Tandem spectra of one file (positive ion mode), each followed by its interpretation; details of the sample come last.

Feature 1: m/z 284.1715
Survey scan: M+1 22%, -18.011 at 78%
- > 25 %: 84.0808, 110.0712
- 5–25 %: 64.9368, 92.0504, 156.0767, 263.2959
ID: Tentatively lysylhistidine, NCCCCC(N)C(=O)NC(Cc1cnc[nH]1)C(=O)O or a related isomer (C12H21N5O3, [M+H]+). Likely class: Carboxylic acids and derivatives. Observed at 15.2 min. Energy setting: 50.
Peak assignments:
- 84.0808 C5H10N+
- 92.0504 C6H6N+
- 110.0712 C5H8N3+
- 156.0767 C6H10N3O2+
Ranked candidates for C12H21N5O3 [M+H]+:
- lysylhistidine, NCCCCC(N)C(=O)NC(Cc1cnc[nH]1)C(=O)O 70%
- something else 30%

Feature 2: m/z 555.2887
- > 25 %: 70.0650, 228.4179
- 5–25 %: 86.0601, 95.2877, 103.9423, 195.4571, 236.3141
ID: Ion formula probably C23H44KN6O7+. Another ion of the same compound would help confirm this. The spectrum may be mixed. Observed at 15.3 min. Energy setting: 50.
Peak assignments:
- 70.0650 C4H8N+
- 86.0601 C4H8NO+

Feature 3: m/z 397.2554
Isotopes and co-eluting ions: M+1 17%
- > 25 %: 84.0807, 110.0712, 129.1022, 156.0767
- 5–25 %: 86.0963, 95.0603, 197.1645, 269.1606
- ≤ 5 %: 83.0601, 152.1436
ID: Tentatively CC(C)CC(NC(=O)C(Cc1cnc[nH]1)NC(=O)C(N)CCCCN)C(=O)O or a related isomer (C18H32N6O4, [M+H]+). Likely class: Polypeptides. Observed at 15.3 min. Energy setting: 50.
Peak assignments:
- 83.0601 C4H7N2+
- 84.0807 C5H10N+
- 86.0963 C5H12N+
- 95.0603 C5H7N2+
- 110.0712 C5H8N3+
- 129.1022 C6H13N2O+
- 152.1436 C10H18N+
- 156.0767 C6H10N3O2+
- 197.1645 C11H21N2O+
- 269.1606 C12H21N4O3+

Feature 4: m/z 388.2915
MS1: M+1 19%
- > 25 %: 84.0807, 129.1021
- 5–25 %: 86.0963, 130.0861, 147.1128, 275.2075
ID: Ion C18H38N5O4+, likely [M+H]+ of C18H37N5O4; structure open. Observed at 15.3 min. Energy setting: 50.
Peak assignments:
- 84.0807 C5H10N+
- 86.0963 C5H12N+
- 129.1021 C6H13N2O+
- 130.0861 C6H12NO2+
- 147.1128 C6H15N2O2+
- 275.2075 C12H27N4O3+
Ranked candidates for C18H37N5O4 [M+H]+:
- lysylleucyllysine, CC(C)CC(NC(=O)C(N)CCCCN)C(=O)NC(CCCCN)C(=O)O 13%
- leucyllysyllysine, CC(C)CC(N)C(=O)NC(CCCCN)C(=O)NC(CCCCN)C(=O)O 4%
- lysylisoleucyllysine, CCC(C)C(NC(=O)C(N)CCCCN)C(=O)NC(CCCCN)C(=O)O 4%
- something else 79%

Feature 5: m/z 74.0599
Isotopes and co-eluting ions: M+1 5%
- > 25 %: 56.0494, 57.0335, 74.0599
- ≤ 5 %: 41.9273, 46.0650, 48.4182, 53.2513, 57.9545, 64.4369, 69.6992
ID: Ion C3H8NO+, likely [M+H]+ of C3H7NO; structure open. Observed at 15.2 min. Energy setting: 50.
Peak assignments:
- 46.0650 C2H8N+ loss of CO
- 56.0494 C3H6N+ loss of H2O
- 57.0335 C3H5O+ loss of NH3
- 74.0599 C3H8NO+ precursor
Ranked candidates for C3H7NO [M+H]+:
- Aminoacetone, CC(=O)CN 39%
- Propanamide, CCC(N)=O 9%
- 2-aminoprop-2-en-1-ol, C=C(N)CO 3%
- something else 49%

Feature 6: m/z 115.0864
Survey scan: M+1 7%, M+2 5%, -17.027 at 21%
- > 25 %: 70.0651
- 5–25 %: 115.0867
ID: The ion is C5H11N2O+. Likely class: Carboxylic acids and derivatives. A better scan would help confirm this. Observed at 15.3 min. Energy setting: 50.
Peak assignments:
- 70.0651 C4H8N+ loss of CH3NO
- 115.0867 C5H11N2O+ precursor
Ranked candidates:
- Ornithine, NCCCC(N)C(=O)O as [M+H-H2O]+ 30%
- prolinamide, NC(=O)C1CCCN1 as [M+H]+ 8%
- 3-methylazetidine-2-carboxamide, CC1CNC1C(N)=O as [M+H]+ 4%
- something else 58%

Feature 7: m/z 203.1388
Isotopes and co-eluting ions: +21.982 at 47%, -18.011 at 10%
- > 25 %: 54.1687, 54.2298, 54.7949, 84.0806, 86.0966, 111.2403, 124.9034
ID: Ion C9H19N2O3+, likely [M+H]+ of C9H18N2O3; structure open. Some main peaks are unassigned, so the spectrum may be mixed. Observed at 15.3 min. Energy setting: 50.

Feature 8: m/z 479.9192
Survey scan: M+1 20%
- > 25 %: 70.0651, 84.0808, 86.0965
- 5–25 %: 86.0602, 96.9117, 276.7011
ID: By mass alone: 86.0965 C5H12N+, 86.0602 C4H8NO+, 84.0808 C5H10N+, 70.0651 C4H8N+. Observed at 15.3 min. Energy setting: 50.

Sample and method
Sample origin: Escherichia coli
Acquired on: Thermo Orbitrap Exploris 240
This injection: strain: clinical isolate; dose: 4x MIC; material: culture supernatant; time: 4 h
Study: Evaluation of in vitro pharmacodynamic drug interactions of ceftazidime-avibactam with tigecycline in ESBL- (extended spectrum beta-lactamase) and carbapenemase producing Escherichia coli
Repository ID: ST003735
